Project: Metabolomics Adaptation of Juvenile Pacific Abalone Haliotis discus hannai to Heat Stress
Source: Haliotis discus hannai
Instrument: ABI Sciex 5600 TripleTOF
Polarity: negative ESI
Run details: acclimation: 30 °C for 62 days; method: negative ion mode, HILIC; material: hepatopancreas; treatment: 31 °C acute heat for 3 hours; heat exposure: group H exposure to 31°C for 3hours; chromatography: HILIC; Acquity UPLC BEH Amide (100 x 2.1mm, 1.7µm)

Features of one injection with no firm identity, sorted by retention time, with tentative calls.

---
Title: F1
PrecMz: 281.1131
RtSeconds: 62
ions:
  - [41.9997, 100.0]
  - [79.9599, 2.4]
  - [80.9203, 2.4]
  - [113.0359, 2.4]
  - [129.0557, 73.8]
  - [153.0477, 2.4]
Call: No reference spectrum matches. Formula candidates: C13H17N2O5-, score 0.77. If right, neutral C13H18N2O5, [M-H]-. If C13H17N2O5-: main product ions: 129.0557 C6H9O3-, 41.9997 CNO-. The spectrum may be mixed.

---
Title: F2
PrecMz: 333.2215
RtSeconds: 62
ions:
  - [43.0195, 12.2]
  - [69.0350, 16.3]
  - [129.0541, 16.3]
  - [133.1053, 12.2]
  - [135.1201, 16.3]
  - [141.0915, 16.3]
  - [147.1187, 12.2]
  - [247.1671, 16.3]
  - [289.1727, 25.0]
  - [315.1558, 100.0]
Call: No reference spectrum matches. Formula: undetermined. By mass alone: 135.1201 C10H15-, 43.0195 C2H3O-.

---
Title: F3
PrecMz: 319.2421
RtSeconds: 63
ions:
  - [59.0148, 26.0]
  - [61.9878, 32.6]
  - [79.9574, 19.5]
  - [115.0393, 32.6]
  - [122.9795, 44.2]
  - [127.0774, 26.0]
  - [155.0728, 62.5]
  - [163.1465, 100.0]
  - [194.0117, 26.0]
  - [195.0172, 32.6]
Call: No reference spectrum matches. Formula: undetermined. By mass alone: 59.0148 C2H3O2-.

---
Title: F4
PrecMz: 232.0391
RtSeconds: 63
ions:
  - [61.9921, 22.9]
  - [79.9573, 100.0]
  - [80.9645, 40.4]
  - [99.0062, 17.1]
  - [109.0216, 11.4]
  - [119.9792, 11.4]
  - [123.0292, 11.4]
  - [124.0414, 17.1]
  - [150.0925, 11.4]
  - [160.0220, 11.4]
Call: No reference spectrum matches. Formula candidates: C7H10N3O4S-, score 0.88. If right, neutral C7H11N3O4S, [M-H]-. If C7H10N3O4S-: main product ions: 124.0414 C6H6NO2-, 80.9645 HO3S-.

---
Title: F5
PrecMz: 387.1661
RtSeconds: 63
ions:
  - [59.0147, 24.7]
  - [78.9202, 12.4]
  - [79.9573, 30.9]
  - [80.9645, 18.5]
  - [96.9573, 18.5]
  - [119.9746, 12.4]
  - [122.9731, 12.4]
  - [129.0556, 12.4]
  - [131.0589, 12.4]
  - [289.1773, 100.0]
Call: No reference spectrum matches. Formula: undetermined. By mass alone: 59.0147 C2H3O2-.

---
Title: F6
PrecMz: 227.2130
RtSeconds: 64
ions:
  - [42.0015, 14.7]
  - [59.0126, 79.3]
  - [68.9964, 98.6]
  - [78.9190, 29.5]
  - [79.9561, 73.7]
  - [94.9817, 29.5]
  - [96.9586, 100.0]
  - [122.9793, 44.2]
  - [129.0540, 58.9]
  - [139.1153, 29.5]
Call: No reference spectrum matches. Formula: undetermined.

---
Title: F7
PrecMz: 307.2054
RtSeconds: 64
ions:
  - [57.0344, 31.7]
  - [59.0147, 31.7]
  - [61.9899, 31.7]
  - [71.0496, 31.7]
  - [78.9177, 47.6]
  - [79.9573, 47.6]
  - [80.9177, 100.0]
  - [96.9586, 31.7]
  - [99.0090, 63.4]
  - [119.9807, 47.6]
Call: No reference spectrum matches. Formula: undetermined. By mass alone: 59.0147 C2H3O2-, 57.0344 C3H5O-.

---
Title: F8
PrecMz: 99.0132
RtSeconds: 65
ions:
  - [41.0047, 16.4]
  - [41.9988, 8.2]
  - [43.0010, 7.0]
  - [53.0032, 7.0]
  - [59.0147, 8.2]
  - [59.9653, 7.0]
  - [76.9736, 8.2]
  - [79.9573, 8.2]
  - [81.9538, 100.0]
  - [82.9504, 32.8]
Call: Likely inorganic or metal-containing ion. (p = 0.80)

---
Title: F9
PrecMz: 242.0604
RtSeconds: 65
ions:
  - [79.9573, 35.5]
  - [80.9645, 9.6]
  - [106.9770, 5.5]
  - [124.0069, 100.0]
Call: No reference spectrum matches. Formula candidates: C9H12N3O3S-, score 0.47.

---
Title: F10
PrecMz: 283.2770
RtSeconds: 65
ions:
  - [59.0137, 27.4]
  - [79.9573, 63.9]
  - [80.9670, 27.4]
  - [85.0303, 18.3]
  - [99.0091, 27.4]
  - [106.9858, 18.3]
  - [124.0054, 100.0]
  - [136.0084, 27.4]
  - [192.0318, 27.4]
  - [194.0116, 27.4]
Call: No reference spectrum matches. Formula: undetermined. By mass alone: 59.0137 C2H3O2-.

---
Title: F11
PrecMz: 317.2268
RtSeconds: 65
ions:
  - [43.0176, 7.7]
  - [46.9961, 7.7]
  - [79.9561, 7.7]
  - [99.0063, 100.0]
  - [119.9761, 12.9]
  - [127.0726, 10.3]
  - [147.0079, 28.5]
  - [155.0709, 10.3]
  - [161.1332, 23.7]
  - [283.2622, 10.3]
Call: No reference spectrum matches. Formula: undetermined.

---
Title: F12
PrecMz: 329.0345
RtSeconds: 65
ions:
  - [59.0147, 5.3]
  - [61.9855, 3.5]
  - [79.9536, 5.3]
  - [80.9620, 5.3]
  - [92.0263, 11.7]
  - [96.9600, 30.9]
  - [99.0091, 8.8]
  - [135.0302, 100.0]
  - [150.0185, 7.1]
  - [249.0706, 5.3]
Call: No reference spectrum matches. Formula candidates: C14H9N4O4S-, score 0.22. By mass alone: 59.0147 C2H3O2-.

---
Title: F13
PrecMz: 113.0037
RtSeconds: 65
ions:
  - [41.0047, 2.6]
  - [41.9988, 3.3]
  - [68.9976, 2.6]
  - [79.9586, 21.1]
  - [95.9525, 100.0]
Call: Likely inorganic or metal-containing ion. (p = 0.80)

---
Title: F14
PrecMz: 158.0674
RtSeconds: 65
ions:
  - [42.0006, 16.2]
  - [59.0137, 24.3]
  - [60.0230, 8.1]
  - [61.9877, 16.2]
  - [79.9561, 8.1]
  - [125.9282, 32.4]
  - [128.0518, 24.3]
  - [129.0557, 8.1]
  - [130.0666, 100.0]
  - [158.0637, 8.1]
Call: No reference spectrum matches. Formula: undetermined.

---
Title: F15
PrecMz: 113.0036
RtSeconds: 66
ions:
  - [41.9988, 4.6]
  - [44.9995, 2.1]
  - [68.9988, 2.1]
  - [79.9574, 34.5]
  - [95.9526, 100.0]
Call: Likely inorganic or metal-containing ion. (p = 0.80)

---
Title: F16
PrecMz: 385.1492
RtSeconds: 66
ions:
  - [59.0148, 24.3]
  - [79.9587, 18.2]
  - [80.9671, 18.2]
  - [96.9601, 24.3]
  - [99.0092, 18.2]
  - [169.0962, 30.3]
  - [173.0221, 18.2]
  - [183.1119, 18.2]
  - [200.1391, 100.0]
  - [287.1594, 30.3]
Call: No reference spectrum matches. Formula: undetermined. By mass alone: 59.0148 C2H3O2-. The spectrum may be mixed.

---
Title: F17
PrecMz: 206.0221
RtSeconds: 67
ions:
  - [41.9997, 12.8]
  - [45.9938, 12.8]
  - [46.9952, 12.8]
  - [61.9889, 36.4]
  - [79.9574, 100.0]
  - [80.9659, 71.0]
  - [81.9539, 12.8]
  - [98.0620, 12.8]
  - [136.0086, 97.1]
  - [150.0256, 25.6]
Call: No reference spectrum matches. Formula candidates: C5H8N3O4S-, score 0.17.

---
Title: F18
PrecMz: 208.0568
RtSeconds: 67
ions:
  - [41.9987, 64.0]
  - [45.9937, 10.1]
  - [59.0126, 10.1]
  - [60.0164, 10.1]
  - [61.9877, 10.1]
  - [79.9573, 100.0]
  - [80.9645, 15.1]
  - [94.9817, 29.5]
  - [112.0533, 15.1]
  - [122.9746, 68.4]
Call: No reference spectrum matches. Formula: undetermined.

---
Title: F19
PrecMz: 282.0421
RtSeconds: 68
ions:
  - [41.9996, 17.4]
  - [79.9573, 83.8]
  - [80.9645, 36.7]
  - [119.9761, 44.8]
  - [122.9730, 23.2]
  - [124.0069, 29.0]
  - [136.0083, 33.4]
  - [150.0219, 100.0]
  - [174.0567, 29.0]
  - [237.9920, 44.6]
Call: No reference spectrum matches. Formula candidates: C12H12NO5S-, score 0.50; C10H11F3NO3S-, score 0.19. If right, neutral C12H13NO5S, [M-H]-. If C12H12NO5S-: main product ions: 174.0567 C10H8NO2-, 150.0219 C7H4NO3-, 136.0083 C3H6NO3S-, 124.0069 C2H6NO3S-, 119.9761 C2H2NO3S-, 80.9645 HO3S-, 41.9996 CNO-.

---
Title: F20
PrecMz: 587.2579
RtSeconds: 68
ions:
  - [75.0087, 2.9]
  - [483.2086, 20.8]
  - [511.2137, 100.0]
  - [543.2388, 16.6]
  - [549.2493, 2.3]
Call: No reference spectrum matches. Formula candidates: C30H39N2O10-, score 0.12.

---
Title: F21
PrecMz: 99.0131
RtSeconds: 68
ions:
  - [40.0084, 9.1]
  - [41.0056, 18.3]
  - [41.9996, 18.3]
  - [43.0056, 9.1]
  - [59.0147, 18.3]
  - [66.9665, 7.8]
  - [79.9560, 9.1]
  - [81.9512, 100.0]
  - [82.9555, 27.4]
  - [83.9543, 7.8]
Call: Likely inorganic or metal-containing ion. A better scan would help confirm this. (p = 0.78)

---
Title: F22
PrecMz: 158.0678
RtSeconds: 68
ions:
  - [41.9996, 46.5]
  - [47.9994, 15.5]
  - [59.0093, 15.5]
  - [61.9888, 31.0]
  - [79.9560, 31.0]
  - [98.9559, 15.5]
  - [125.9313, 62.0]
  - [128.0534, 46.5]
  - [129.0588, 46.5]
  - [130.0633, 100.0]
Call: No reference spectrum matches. Formula: undetermined.

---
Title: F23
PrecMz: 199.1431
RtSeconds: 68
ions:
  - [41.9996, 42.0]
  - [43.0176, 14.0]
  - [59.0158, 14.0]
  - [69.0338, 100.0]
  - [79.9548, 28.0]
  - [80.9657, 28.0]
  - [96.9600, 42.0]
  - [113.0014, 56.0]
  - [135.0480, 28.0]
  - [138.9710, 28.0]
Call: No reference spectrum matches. Formula: undetermined.

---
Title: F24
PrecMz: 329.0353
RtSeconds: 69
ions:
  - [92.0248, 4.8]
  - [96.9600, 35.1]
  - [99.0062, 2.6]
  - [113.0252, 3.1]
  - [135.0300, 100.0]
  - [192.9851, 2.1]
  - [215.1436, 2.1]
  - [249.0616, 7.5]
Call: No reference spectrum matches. Formula candidates: C13H14ClN2O4S-, score 0.10.

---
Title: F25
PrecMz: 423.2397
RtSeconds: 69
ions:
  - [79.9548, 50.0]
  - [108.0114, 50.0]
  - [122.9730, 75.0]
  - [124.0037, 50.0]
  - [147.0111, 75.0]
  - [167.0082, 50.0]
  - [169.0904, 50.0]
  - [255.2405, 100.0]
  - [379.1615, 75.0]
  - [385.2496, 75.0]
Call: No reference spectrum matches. Formula: undetermined.

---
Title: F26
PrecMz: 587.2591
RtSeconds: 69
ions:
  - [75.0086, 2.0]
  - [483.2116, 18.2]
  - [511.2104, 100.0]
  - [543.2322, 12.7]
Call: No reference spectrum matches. Formula candidates: C30H39N2O10-, score 0.09.

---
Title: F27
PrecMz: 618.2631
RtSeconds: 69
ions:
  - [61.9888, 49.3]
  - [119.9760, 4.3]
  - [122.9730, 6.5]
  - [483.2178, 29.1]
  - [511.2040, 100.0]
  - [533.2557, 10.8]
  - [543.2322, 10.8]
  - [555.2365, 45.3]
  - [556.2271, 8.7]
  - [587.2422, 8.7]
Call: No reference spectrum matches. Formula candidates: C35H38F2N3O3S-, score 0.36.

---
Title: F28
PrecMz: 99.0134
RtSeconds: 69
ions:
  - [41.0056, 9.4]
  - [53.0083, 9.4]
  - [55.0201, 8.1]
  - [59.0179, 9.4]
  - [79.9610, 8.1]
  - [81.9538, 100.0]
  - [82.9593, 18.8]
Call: Likely inorganic or metal-containing ion. A better scan would help confirm this. (p = 0.78)

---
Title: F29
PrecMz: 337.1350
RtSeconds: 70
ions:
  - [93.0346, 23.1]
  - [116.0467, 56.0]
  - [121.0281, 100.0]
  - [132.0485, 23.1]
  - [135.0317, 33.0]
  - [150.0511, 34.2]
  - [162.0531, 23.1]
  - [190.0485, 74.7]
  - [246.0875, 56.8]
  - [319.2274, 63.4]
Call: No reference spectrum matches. Formula: undetermined.

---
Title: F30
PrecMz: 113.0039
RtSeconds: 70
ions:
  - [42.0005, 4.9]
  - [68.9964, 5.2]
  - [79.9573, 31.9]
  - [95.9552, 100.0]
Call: Likely inorganic or metal-containing ion. (p = 0.80)

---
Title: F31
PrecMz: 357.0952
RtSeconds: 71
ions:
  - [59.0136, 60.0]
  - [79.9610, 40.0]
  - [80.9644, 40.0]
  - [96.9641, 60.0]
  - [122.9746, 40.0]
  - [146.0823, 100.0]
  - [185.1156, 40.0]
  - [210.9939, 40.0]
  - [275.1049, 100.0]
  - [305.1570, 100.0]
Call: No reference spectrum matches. Formula: undetermined. By mass alone: 146.0823 C6H12NO3-, 59.0136 C2H3O2-.

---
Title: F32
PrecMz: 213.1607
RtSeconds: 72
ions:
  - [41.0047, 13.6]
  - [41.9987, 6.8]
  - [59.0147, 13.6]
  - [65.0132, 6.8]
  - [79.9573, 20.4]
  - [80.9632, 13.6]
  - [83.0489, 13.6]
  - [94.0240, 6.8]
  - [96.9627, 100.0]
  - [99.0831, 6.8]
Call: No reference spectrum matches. Formula: undetermined. By mass alone: 59.0147 C2H3O2-, 41.0047 C2HO-.

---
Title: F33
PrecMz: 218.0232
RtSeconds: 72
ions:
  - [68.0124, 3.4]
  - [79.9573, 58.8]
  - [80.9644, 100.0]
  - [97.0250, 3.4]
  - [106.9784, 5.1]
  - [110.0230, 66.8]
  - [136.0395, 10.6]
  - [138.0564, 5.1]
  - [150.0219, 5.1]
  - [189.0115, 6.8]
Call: C6H8N3O4S-; most likely C6H9N3O4S as [M-H]-. No structure assigned. (p = 0.73).
Fragment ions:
  80.9644 HO3S- loss of C6H7N3O

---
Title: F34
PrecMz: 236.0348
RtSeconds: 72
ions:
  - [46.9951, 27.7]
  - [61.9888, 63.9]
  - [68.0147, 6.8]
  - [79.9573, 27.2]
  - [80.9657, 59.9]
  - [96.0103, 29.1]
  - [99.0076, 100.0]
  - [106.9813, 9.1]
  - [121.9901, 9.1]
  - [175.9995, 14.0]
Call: Best ion formula, uncertain: C6H10N3O5S-. This ion alone may not settle the call. (p = 0.66).
Fragment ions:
  106.9813 C2H3O3S- loss of C4H7N3O2
  96.0103 C4H2NO2- loss of C2H8N2O3S
  80.9657 HO3S- loss of C6H9N3O2
  68.0147 C3H2NO- loss of C3H8N2O4S
  46.9951 CH3S- loss of C5H7N3O5
